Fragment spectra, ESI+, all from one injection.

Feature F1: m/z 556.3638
57.0705 [127] = C4H9+
74.0971 [999] = C4H12N+
80.9485 [26]
89.0603 [124]
133.0857 [59]
133.1006 [18]
147.0809 [69] = C10H11O+
177.1116 [16]
240.0289 [14]
303.3219 [29]
ID: Ion formula probably C33H50NO6+. The call may need more than this one scan. Eluted at 5.5 min.

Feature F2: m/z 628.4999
57.0706 [15]
74.0971 [30]
87.0446 [55] = C4H7O2+
89.0602 [999] = C4H9O2+
107.0707 [23]
130.0863 [15]
131.0706 [16]
133.0860 [506] = C6H13O3+
177.1122 [115] = C8H17O4+
415.2539 [19]
ID: Tentatively CCCCCCCCCCCCCCOCCOCCOCCOCCOCCOCCOCCOCCOCCO or a related isomer (C32H66O10, [M+NH4]+). Eluted at 5.5 min.
Possible structures for C32H66O10 [M+NH4]+ (probability): CCCCCCCCCCCCCCOCCOCCOCCOCCOCCOCCOCCOCCOCCO, p=66%; something else, p=34%

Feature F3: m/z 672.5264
57.0706 [50] = C4H9+
59.0499 [48] = C3H7O+
71.0861 [53] = C5H11+
74.0971 [526]
87.0447 [60] = C4H7O2+
89.0602 [999] = C4H9O2+
133.0860 [493] = C6H13O3+
147.1855 [46]
177.1125 [110] = C8H17O4+
183.1623 [394]
ID: Ion formula probably C34H74NO11+. Class: Organooxygen compounds. Eluted at 5.5 min.

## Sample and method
Sample origin: Bacillus subtilis
Study design: Bacillus subtilis was exposed to the antibiotics sulfamethoxazole and sulfadimethoxine and the pesticide asulam to look for biotransformation products. Chemical proportionality analysis was used to link parent compounds to their metabolites. Controls without xenobiotic were run alongside.
Treatment: sulfadimethoxine
Project: ChemProp2-Xenobiotic Metabolism
Tags: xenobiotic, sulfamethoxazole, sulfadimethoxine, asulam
